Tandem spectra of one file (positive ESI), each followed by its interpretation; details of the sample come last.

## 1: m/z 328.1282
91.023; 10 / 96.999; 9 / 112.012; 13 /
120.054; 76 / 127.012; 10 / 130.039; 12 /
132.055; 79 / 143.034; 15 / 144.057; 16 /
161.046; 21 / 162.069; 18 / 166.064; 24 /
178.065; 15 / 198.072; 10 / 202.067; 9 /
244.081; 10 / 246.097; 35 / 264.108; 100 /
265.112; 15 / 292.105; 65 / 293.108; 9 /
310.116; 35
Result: Neutral losses: H2O to 310.116, 2 H2O to 292.105. Fragments with one fitting formula: 132.055 C7H6N3+. RT = 0.6 min

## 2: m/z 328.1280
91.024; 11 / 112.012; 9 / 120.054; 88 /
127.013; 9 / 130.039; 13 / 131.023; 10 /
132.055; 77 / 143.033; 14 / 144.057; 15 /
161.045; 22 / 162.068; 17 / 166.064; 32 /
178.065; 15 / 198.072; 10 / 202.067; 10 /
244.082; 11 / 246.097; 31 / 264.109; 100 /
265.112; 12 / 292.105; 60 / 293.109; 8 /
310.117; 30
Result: Neutral losses: H2O to 310.117, 2 H2O to 292.105. Fragments with one fitting formula: 132.055 C7H6N3+, 130.039 C7H4N3+. RT = 0.5 min

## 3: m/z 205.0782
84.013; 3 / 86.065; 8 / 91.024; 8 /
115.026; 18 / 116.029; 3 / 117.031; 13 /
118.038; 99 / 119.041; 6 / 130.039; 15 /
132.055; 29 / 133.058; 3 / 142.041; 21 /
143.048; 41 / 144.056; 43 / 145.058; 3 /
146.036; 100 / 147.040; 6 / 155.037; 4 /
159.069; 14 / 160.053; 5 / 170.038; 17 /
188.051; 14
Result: Neutral losses: NH3 to 188.051. RT = 0.5 min

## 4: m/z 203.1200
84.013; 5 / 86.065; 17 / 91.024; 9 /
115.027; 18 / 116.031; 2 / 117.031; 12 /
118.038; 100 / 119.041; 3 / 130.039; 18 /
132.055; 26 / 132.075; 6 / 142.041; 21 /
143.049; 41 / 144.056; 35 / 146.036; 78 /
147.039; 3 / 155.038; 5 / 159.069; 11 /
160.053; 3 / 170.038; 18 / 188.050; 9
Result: No annotation. RT = 0.6 min

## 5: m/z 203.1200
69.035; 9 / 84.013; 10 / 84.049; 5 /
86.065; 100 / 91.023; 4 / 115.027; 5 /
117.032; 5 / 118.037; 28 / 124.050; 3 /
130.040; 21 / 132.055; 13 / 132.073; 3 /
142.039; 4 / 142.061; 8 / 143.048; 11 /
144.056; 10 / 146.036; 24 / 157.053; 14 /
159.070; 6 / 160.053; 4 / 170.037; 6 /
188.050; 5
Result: No confident match or formula. RT = 0.4 min

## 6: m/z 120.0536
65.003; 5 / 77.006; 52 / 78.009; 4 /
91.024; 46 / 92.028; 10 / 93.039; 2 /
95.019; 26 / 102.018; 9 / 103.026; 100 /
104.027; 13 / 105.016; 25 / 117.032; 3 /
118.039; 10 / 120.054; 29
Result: Neutral losses: NH3 to 103.026. RT = 0.5 min

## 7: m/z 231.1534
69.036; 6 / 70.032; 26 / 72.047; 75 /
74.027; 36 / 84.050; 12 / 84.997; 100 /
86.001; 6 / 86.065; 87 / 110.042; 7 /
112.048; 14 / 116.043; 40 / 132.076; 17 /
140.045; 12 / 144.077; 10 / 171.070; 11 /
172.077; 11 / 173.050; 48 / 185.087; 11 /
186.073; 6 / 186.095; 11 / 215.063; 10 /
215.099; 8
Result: Neutral losses: C2H7N to 186.095. RT = 0.6 min

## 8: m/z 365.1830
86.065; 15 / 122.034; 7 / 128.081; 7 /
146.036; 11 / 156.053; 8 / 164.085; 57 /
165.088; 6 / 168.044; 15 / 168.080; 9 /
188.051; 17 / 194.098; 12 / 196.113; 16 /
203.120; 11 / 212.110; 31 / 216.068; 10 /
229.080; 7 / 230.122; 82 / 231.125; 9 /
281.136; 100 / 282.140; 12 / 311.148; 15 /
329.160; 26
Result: Neutral losses: 2 H2O to 329.160. Fragments with one fitting formula: 128.081 C5H10N3O+. RT = 0.5 min

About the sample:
Sample origin: Amanita phalloides
Instrument: impact HD
Study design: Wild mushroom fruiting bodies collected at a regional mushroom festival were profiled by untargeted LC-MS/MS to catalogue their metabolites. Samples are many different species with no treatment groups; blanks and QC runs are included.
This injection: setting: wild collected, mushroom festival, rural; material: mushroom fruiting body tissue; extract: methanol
Data set: Mount Pisgah Mushrooms 2019 Samples
MassIVE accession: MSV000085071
